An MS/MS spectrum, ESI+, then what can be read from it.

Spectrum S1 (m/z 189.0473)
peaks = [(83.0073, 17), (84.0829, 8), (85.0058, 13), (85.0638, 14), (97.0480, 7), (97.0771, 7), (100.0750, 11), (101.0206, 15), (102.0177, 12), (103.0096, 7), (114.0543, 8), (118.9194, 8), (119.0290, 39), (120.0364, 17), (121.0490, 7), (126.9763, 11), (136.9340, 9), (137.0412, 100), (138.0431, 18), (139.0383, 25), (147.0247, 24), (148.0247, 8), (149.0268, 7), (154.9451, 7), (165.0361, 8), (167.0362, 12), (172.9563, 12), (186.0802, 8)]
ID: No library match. Formula: undetermined. It comes off at 18 s.

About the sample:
Source: Mus musculus
Acquired on: impact
Genotype: ApoE knockout
Material: feces
Data set: ApoE-Knockout Mice Hypoxia Antibiotics
